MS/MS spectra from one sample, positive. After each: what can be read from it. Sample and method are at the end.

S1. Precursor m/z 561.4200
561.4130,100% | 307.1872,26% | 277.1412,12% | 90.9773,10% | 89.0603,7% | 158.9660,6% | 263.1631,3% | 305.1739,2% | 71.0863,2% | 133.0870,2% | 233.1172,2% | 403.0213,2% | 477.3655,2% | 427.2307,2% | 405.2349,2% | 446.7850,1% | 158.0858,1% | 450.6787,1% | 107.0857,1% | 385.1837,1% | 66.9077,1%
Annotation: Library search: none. No formula scored well. Low-mass fragments fit 107.0857 C8H11+, 89.0603 C4H9O2+, 71.0863 C5H11+. Often a marker: 89.0603 (polyethylene glycol unit); isomers are possible. Retention time: 5.9 min.

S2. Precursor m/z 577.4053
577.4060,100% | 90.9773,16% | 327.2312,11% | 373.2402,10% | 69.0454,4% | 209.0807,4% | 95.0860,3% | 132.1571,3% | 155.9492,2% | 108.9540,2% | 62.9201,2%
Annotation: Ion formula C32H58NaO7+; adduct and structure open. This scan alone may not settle the call. Retention time: 6.0 min.

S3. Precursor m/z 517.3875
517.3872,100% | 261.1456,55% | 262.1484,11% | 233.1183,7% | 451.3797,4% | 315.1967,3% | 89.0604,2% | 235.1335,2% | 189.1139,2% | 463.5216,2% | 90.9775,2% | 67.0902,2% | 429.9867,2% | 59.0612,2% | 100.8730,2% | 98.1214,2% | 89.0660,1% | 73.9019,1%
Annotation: Best ion formula, uncertain: C30H54NaO5+. This scan alone may not settle the call. Confidence 0.59. Retention time: 6.0 min.
Fragment ions: 517.3872 C30H54NaO5+ precursor | 451.3797 C28H51O4+ loss of C2H3NaO | 261.1456 C14H22NaO3+ | 233.1183 C14H17O3+

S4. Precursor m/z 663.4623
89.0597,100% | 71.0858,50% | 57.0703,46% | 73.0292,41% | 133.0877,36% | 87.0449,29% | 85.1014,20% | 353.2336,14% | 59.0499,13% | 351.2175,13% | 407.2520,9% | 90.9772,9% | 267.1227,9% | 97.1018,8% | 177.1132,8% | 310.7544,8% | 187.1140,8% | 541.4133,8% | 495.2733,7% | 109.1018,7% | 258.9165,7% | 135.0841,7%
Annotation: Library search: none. No formula scored well. Low-mass fragments fit 109.1018 C8H13+, 97.1018 C7H13+, 89.0597 C4H9O2+, 87.0449 C4H7O2+, 85.1014 C6H13+, 73.0292 C3H5O2+, 71.0858 C5H11+, 59.0499 C3H7O+, 57.0703 C4H9+. Often a marker: 89.0597 (polyethylene glycol unit); isomers are possible. Retention time: 5.9 min.

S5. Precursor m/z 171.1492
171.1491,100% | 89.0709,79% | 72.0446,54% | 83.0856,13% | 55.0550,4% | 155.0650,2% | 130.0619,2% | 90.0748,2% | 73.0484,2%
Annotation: Likely formula C9H18N2O ([M+H]+, ion C9H19N2O+). Confidence 0.90. Retention time: 6.0 min.
Fragment ions: 171.1491 C9H19N2O+ precursor | 89.0709 C3H9N2O+ loss of C6H10 | 83.0856 C6H11+ loss of C3H8N2O | 72.0446 C3H6NO+ loss of C6H13N | 55.0550 C4H7+
Chance of each structure for C9H18N2O [M+H]+: 0.28 3-Cyclohexyl-1,1-dimethylurea, CN(C)C(=O)NC1CCCCC1 | 0.72 none of these

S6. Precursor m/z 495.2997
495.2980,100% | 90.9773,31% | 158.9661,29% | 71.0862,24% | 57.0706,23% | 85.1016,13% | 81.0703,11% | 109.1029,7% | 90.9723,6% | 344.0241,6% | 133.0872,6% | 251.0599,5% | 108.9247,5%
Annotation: Ion formula C29H45NaO3P+; adduct and structure open. Another ion of the same compound would help confirm this. Retention time: 5.9 min.

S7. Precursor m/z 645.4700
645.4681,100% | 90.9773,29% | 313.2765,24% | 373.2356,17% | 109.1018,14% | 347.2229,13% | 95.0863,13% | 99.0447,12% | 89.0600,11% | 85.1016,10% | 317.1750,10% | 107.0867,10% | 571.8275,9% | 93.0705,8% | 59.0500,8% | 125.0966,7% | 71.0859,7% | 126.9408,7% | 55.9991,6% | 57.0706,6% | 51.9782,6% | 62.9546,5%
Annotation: Best ion formula, uncertain: C37H66NaO7+. Confidence 0.60. Retention time: 5.9 min.
Fragment ions: 645.4681 C37H66NaO7+ precursor | 373.2356 C21H34NaO4+ | 347.2229 C21H31O4+ | 317.1750 C19H25O4+ | 109.1018 C8H13+ | 107.0867 C8H11+ | 99.0447 C5H7O2+ | 95.0863 C7H11+ | 93.0705 C7H9+ | 85.1016 C6H13+ | 71.0859 C5H11+ | 59.0500 C3H7O+ | 57.0706 C4H9+
Chance of each structure for C37H66O7 [M+Na]+: 0.18 Bullatacin, CCCCCCCCCCC(O)C1CCC(C2CCC(C(O)CCCCCCCCCCC(O)CC3=CC(C)OC3=O)O2)O1 | 0.82 none of these

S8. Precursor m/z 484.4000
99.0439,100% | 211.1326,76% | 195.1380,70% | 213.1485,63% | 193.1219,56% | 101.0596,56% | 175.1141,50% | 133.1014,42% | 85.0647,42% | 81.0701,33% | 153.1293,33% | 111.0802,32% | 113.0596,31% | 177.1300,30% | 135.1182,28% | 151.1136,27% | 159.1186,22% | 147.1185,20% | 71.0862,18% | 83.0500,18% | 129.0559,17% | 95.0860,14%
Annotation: Likely formula C28H50O5 ([M+NH4]+, ion C28H54NO5+). This scan alone may not settle the call. Confidence 0.89. Retention time: 5.9 min.
Fragment ions: 213.1485 C12H21O3+ | 211.1326 C12H19O3+ | 195.1380 C12H19O2+ | 193.1219 C12H17O2+ | 133.1014 C10H13+ | 113.0596 C6H9O2+ | 111.0802 C7H11O+ | 101.0596 C5H9O2+ | 99.0439 C5H7O2+ | 95.0860 C7H11+ | 85.0647 C5H9O+ | 83.0500 C5H7O+ | 81.0701 C6H9+ | 71.0862 C5H11+

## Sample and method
Source: Homo sapiens
Acquired on: Q Exactive
Preparation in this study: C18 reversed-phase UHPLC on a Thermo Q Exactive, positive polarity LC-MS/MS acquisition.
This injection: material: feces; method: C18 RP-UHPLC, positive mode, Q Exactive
Dataset: ONR HumanStudy
